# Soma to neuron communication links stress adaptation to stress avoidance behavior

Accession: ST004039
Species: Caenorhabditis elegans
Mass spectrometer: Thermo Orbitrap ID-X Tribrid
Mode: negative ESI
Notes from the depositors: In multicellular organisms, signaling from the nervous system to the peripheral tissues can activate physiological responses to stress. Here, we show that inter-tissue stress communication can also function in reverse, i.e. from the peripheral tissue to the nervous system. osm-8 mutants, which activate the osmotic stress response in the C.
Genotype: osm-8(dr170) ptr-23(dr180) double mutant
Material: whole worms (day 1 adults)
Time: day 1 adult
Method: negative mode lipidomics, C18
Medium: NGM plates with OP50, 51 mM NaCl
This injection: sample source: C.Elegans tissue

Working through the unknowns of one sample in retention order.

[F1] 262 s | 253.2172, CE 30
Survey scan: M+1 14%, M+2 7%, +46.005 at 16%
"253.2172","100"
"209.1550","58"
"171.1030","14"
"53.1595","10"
Probably FA 16:1, C16H30O2, as [M-H]-. Confidence 0.71.
Assigned peaks: 209.1550 C13H21O2- loss of C3H8 | 253.2172 C16H29O2- precursor

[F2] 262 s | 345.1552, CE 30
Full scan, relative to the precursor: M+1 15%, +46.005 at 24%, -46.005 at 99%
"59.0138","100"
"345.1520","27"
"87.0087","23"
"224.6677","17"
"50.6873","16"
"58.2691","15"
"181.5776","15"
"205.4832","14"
Tentative composition C16H25O8-. This scan alone may not settle the call. Confidence 0.89.
Assigned peaks: 59.0138 C2H3O2- | 87.0087 C3H3O3- | 345.1520 C16H25O8- precursor

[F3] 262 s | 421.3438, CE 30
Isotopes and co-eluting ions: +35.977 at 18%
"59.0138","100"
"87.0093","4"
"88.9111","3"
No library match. No confident formula.

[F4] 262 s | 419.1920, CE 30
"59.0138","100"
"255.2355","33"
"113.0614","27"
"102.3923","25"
Tentative composition C19H31O10-. This scan alone may not settle the call. Confidence 0.83. The spectrum may be mixed.
Assigned peaks: 59.0138 C2H3O2- | 113.0614 C6H9O2-

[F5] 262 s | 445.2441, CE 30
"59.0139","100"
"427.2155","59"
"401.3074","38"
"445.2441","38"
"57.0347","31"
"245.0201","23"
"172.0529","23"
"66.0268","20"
Tentative composition C22H37O9-. This scan alone may not settle the call. Confidence 0.74. The spectrum may be mixed.
Assigned peaks: 57.0347 C3H5O- | 59.0139 C2H3O2- | 172.0529 C11H8O2-• | 445.2441 C22H37O9- precursor

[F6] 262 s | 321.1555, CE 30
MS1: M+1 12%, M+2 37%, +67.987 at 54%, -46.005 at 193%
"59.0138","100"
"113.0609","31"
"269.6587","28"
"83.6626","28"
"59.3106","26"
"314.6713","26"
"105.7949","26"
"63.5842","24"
Tentative composition C14H25O8-. Much of the strong signal is not assigned to this ion.

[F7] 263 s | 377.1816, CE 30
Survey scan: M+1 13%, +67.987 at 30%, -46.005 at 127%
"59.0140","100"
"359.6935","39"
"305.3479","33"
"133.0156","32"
Tentative composition C17H29O9-. This scan alone may not settle the call.

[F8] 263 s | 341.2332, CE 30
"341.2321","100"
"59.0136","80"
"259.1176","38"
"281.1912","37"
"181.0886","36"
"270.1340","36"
Tentative composition C19H33O5-. This scan alone may not settle the call. The spectrum may be mixed.

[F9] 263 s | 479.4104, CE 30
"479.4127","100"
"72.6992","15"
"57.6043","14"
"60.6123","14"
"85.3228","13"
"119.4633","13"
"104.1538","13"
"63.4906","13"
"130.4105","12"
Tentative composition C30H55O4-. This ion alone may not settle the call. The spectrum may be mixed.

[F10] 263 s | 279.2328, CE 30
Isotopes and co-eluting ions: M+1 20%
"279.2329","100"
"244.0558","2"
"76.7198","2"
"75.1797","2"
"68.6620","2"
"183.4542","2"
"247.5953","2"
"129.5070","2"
Tentative composition C18H31O2-. This scan alone may not settle the call.

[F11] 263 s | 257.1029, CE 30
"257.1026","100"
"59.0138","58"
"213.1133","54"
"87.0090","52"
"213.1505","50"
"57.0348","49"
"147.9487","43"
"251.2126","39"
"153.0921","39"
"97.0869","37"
Tentative composition C12H17O6-. Confidence 0.59. The spectrum may be mixed.
Assigned peaks: 57.0348 C3H5O- | 59.0138 C2H3O2- loss of C10H14O4 | 87.0090 C3H3O3- loss of C9H14O3 | 153.0921 C9H13O2- loss of C3H4O4 | 213.1133 C11H17O4- loss of CO2 | 257.1026 C12H17O6- precursor

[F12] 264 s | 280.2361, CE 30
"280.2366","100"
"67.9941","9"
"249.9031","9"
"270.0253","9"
Tentative composition C18H31O2-. What was isolated is the M+1 isotope of that ion.

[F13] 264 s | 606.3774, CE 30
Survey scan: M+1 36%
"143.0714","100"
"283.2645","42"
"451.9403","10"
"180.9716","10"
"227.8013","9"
Tentatively the lipid PE 25:1;O (C30H58NO9P, [M-H]-). This scan alone may not settle the call. Confidence 0.60.
Assigned peaks: 143.0714 C7H11O3- | 283.2645 C18H35O2-

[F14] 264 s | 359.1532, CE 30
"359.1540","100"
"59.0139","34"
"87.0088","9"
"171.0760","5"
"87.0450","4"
Tentative composition C17H25O8-. What was isolated is the M+2 isotope of that ion. Confidence 0.60. The spectrum may be mixed.

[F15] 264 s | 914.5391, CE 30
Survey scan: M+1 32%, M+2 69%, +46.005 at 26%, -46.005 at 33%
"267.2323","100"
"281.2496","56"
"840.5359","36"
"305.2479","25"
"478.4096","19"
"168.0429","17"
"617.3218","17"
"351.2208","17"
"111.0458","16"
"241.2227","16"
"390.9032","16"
Tentative composition C47H81NO14P-. This ion alone may not settle the call. Confidence 0.61.
Assigned peaks: 111.0458 C6H7O2- | 168.0429 C4H11NO4P- | 267.2323 C17H31O2- | 305.2479 C20H33O2- | 351.2208 C23H29NO2-• | 617.3218 C33H47NO10-•

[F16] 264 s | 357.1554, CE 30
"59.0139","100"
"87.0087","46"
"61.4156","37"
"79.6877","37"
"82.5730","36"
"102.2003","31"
Ion formula C17H25O8-; adduct and structure open. Confidence 0.97. The spectrum may be mixed.
Assigned peaks: 59.0139 C2H3O2- | 87.0087 C3H3O3-

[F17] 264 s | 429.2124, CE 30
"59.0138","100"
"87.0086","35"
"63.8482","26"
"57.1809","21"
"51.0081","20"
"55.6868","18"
Tentative composition C21H33O9-. Confidence 0.78. The spectrum may be mixed.
Assigned peaks: 51.0081 H3O3- | 59.0138 C2H3O2- | 87.0086 C3H3O3-

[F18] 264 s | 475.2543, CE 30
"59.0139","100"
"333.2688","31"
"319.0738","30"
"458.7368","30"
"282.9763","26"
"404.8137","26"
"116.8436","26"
Tentative composition C23H39O10-. This scan alone may not settle the call. The spectrum may be mixed.

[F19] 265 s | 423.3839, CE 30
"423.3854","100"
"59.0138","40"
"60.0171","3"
Tentatively the lipid FA 27:1;O (C27H52O3, [M-H]-). Confidence 0.65. The spectrum may be mixed.
Assigned peaks: 59.0138 C2H3O2- | 423.3854 C27H51O3- precursor
